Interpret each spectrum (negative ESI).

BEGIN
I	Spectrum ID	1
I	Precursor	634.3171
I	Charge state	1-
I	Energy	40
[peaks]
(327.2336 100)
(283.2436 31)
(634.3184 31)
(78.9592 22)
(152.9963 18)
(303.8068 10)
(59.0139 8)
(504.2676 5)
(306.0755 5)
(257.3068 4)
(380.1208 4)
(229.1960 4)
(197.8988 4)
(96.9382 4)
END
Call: Ion formula probably C33H49NO9P-. This ion alone may not settle the call. Confidence 0.75. It comes off at 9.5 min.

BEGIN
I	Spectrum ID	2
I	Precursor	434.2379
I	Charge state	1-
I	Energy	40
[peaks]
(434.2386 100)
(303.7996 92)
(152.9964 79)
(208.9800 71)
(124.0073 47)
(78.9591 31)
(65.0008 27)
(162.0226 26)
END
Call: Composition C24H36NO4S-; not identified further. A better scan would help confirm this. It comes off at 9.6 min.

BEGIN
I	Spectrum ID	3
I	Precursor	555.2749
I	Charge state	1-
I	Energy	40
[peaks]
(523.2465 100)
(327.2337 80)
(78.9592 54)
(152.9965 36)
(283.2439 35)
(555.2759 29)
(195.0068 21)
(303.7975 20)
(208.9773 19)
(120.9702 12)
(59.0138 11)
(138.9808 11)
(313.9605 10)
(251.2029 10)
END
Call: A weak lead: LPG 22:6, C28H45O9P, [M-H]-. Confidence 0.51. It comes off at 9.6 min.

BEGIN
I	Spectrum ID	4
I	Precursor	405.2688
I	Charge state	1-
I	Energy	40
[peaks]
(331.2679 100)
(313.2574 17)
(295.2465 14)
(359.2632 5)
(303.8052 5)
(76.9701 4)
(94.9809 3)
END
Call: Mass differences fit C2H2O3 to 331.2679. Tentative formulas, best first: C21H41O5S-, score 0.77. Under C21H41O5S-: fragment formulas: 359.2632 C20H39O3S-, 331.2679 C19H39O2S-, 313.2574 C19H37OS-, 295.2465 C19H35S-. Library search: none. It comes off at 9.6 min.

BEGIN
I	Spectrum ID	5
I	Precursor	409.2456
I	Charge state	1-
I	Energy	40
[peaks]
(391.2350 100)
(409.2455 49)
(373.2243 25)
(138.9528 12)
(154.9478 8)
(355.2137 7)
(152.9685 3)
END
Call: Mass differences fit H2O to 391.2350, 2 H2O to 373.2243. Tentative formulas, best first: C19H37O9-, score 0.81; C20H33N4O5-, score 0.12. The first would be C19H38O9 as [M-H]-. Under C19H37O9-: assigned ions: 391.2350 C19H35O8-, 373.2243 C19H33O7-. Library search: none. It comes off at 9.6 min.

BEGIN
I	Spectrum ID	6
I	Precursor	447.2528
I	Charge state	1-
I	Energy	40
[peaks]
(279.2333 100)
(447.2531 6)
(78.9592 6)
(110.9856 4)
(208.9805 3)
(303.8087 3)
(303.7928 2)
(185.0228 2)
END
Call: Fragment formulas: 279.2333 C18H31O2-, 110.9856 CH4O4P-, 78.9592 O3P-. Tentatively CCCCCC=CCC=CCCCCCCCC(=O)OCC(O)COP(=O)(O)OC or a related isomer (C22H41O7P, [M-H]-). Class: Glycerophospholipids. Confidence 0.55. It comes off at 9.7 min.
Ranked candidates for C22H41O7P [M-H]-: CCCCCC=CCC=CCCCCCCCC(=O)OCC(O)COP(=O)(O)OC: 0.55 | CCCCCC=CCC=CCCCCCCCC(=O)OC(CO)COP(=O)(O)OC (in silico): 0.06 | none of these: 0.39

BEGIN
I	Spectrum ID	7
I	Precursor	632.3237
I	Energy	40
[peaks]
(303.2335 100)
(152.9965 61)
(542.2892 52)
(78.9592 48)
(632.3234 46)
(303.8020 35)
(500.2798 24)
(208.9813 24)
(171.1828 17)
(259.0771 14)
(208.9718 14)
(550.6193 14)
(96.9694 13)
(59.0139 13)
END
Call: Mass differences fit C5H8O4 to 500.2798. No confident formula. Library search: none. It comes off at 9.7 min.

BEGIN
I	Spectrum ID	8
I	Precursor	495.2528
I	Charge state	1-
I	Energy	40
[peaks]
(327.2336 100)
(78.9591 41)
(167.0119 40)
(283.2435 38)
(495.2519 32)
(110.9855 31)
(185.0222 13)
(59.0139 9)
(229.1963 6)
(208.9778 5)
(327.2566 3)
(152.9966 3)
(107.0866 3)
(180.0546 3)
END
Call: Ion formula probably C26H40O7P-. This ion alone may not settle the call. Confidence 0.68. It comes off at 9.7 min.

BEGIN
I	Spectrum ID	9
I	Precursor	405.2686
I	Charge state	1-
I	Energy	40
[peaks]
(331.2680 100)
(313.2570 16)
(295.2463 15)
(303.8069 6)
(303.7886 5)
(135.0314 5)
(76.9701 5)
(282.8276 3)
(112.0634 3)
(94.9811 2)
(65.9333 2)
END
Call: Mass differences fit C2H2O3 to 331.2680. Tentative formulas, best first: C21H41O5S-, score 0.53. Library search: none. It comes off at 9.7 min.

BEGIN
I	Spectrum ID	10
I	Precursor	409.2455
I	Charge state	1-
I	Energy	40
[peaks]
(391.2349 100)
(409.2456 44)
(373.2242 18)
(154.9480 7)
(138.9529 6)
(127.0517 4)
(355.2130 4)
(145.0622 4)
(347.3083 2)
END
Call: Mass differences fit H2O to 391.2349, 2 H2O to 373.2242. Tentative formulas, best first: C20H33N4O5-, score 0.16. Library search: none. It comes off at 9.7 min.

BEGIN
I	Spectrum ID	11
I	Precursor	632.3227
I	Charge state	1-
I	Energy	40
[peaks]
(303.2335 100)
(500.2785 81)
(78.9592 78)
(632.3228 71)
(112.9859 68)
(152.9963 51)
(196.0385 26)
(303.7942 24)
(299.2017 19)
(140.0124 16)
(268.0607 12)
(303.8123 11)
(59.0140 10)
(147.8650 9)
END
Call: Mass differences fit C5H8O4 to 500.2785. No confident formula. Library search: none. It comes off at 9.7 min.

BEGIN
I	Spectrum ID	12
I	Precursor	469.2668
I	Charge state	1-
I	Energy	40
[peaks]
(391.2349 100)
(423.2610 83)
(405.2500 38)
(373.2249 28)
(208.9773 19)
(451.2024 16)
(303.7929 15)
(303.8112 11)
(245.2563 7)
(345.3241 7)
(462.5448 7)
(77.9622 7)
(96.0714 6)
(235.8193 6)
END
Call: Mass differences fit CH2O2 to 423.2610, CH2O2 + H2O to 405.2500. Tentative formulas, best first: C21H41O11-, score 0.87. Under C21H41O11-: fragments: 423.2610 C20H39O9-, 405.2500 C20H37O8-, 391.2349 C19H35O8-. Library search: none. It comes off at 9.7 min.

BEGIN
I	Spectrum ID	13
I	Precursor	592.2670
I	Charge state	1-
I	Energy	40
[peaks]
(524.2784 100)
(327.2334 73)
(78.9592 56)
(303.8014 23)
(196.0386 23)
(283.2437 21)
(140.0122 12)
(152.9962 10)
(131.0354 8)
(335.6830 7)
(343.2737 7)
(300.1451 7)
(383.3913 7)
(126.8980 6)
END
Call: A weak lead: LPE 22:6, C27H44NO7P, [M-H+HCOONa]-. This ion alone may not settle the call. Confidence 0.68. It comes off at 9.8 min.

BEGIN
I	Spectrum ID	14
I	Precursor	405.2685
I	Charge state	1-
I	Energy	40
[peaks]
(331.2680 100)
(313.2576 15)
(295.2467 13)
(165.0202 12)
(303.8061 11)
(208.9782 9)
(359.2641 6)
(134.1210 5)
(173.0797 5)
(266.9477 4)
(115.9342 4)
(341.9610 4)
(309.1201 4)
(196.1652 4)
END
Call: Mass differences fit C2H2O3 to 331.2680. Tentative formulas, best first: C21H41O5S-, score 0.34. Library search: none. It comes off at 9.8 min.

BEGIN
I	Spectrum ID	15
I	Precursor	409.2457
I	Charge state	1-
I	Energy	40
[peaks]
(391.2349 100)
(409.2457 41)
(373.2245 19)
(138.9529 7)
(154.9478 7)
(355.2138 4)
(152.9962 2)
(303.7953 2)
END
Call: Mass differences fit H2O to 391.2349, 2 H2O to 373.2245. Tentative formulas, best first: C19H37O9-, score 0.82; C20H33N4O5-, score 0.14. The first would be C19H38O9 as [M-H]-. Under C19H37O9-: assigned ions: 391.2349 C19H35O8-, 373.2245 C19H33O7-, 355.2138 C19H31O6-. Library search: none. It comes off at 9.8 min.

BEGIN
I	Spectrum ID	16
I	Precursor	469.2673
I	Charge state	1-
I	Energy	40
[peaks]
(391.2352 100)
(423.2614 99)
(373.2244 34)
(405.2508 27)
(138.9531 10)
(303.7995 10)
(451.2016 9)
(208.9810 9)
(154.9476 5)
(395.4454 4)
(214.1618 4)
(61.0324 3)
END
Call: Mass differences fit CH2O2 to 423.2614, CH2O2 + H2O to 405.2508. Tentative formulas, best first: C21H41O11-, score 0.82. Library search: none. It comes off at 9.8 min.

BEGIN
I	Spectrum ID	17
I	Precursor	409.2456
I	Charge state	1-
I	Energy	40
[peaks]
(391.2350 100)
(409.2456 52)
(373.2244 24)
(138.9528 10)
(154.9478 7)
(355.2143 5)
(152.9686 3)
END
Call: Mass differences fit H2O to 391.2350, 2 H2O to 373.2244. Tentative formulas, best first: C19H37O9-, score 0.83; C20H33N4O5-, score 0.11. The first would be C19H38O9 as [M-H]-. Under C19H37O9-: assigned ions: 391.2350 C19H35O8-, 373.2244 C19H33O7-, 355.2143 C19H31O6-. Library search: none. It comes off at 9.9 min.

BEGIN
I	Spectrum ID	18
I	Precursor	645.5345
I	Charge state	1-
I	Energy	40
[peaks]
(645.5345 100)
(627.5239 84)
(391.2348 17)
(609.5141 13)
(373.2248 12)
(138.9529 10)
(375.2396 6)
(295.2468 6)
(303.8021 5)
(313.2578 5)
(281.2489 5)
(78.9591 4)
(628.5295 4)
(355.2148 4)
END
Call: Likely inorganic or metal-containing ion. Confidence 0.80. It comes off at 9.9 min.

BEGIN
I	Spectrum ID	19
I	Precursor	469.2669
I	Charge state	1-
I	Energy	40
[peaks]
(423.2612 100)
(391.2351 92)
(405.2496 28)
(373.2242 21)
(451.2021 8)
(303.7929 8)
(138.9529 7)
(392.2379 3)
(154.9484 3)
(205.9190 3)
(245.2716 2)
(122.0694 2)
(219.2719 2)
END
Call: Mass differences fit CH2O2 to 423.2612, CH2O2 + H2O to 405.2496. Tentative formulas, best first: C21H41O11-, score 0.84; C22H37N4O7-, score 0.15. Under C21H41O11-: fragments: 423.2612 C20H39O9-, 405.2496 C20H37O8-, 391.2351 C19H35O8-. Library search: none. It comes off at 9.9 min.

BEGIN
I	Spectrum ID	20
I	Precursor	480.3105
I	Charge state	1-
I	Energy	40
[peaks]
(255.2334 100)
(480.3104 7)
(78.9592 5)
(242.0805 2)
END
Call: Likely formula C23H48NO7P ([M-H]-, ion C23H47NO7P-). Class: Glycerophospholipids. Confidence 0.99. It comes off at 9.9 min.
Ranked candidates for C23H48NO7P [M-H]-: CCCCCCCCCCCCCCCC(=O)OCC(O)COP(=O)(O)OCCN(C)C: 0.30 | none of these: 0.70

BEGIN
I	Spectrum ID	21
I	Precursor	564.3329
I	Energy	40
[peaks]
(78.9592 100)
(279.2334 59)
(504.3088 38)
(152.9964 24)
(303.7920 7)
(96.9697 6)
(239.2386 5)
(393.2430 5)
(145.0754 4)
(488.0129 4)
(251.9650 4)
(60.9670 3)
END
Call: Assigned ions: 279.2334 C18H31O2-, 78.9592 O3P-. Likely formula C26H50NO7P ([M+HCOO]-, ion C27H51NO9P-). Confidence 0.96. The spectrum may be mixed. It comes off at 9.9 min.

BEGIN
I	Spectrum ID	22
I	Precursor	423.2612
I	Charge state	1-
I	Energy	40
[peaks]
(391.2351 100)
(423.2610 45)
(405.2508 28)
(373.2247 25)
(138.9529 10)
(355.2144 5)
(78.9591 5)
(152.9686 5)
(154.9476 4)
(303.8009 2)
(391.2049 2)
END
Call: Mass differences fit H2O to 405.2508, CH4O to 391.2351. Tentative formulas, best first: C20H39O9-, score 0.84; C21H35N4O5-, score 0.12. The first would be C20H40O9 as [M-H]-. Under C20H39O9-: assigned ions: 405.2508 C20H37O8-, 391.2351 C19H35O8-. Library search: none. It comes off at 9.9 min.

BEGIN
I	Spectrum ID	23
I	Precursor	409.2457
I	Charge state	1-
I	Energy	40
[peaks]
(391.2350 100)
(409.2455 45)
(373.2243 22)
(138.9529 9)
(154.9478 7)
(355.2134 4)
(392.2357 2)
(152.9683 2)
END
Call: Mass differences fit H2O to 391.2350, 2 H2O to 373.2243. Tentative formulas, best first: C19H37O9-, score 0.81; C20H33N4O5-, score 0.11. The first would be C19H38O9 as [M-H]-. Under C19H37O9-: main product ions: 391.2350 C19H35O8-, 373.2243 C19H33O7-. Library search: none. It comes off at 10.0 min.

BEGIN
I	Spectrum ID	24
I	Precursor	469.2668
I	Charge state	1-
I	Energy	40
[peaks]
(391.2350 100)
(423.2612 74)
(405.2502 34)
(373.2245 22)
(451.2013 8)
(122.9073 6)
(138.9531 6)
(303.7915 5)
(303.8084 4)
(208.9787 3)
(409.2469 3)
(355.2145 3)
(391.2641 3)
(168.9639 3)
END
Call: Mass differences fit CH2O2 to 423.2612, CH2O2 + H2O to 405.2502. Tentative formulas, best first: C21H41O11-, score 0.89; C22H37N4O7-, score 0.10. Under C21H41O11-: fragments: 423.2612 C20H39O9-, 391.2350 C19H35O8-. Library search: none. It comes off at 10.0 min.

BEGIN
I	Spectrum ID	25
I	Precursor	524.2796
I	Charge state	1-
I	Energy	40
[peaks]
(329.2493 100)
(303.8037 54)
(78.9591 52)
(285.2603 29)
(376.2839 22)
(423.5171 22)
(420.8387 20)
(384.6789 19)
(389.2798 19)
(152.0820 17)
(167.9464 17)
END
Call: Composition C27H43NO7P-; not identified further. A better scan would help confirm this. Confidence 0.97. It comes off at 10.1 min.

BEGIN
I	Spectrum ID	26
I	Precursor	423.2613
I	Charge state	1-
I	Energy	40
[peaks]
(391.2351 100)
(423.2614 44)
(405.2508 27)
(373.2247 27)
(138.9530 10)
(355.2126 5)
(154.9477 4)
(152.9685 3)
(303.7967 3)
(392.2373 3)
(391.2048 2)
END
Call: Mass differences fit H2O to 405.2508, CH4O to 391.2351. Tentative formulas, best first: C20H39O9-, score 0.83; C21H35N4O5-, score 0.10. The first would be C20H40O9 as [M-H]-. Under C20H39O9-: peaks explained: 405.2508 C20H37O8-, 391.2351 C19H35O8-, 373.2247 C19H33O7-. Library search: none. It comes off at 10.1 min.

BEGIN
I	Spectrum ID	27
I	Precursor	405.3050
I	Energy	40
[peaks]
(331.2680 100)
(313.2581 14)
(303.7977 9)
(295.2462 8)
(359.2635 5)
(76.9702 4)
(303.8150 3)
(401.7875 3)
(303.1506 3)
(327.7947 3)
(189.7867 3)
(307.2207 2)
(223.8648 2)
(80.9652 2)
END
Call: Tentative formulas, best first: C22H45O4S-, score 0.67. The first would be C22H46O4S as [M-H]-. Under C22H45O4S-: fragments: 331.2680 C19H39O2S-, 313.2581 C19H37OS-, 295.2462 C19H35S-. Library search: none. It comes off at 10.1 min.

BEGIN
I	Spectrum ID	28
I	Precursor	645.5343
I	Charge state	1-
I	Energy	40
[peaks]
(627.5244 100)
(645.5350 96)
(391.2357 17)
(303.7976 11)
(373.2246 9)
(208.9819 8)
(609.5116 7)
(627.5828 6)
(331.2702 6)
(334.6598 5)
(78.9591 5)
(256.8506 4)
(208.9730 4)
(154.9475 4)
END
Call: Likely inorganic or metal-containing ion. Confidence 0.80. It comes off at 10.1 min.

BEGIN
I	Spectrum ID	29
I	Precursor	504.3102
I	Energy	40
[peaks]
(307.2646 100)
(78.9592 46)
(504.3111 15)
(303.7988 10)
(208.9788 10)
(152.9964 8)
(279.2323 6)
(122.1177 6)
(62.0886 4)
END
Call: Peaks explained: 307.2646 C20H35O2-, 78.9592 O3P-. Probably LPE 20:2, C25H48NO7P, as [M-H]-. Confidence 0.72. It comes off at 10.1 min.

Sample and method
Sample origin: Homo sapiens
Acquired on: Thermo Q Exactive HF-X Orbitrap
Method: reversed phase C18, negative mode
Treatment: untreated control
Material: monocytes (cultured cells)
Run details: chromatography: Reversed phase; ACQUITY UPLC BEH C18 (100 x 2.1mm,1.7um); sample source: Cultured cells
Data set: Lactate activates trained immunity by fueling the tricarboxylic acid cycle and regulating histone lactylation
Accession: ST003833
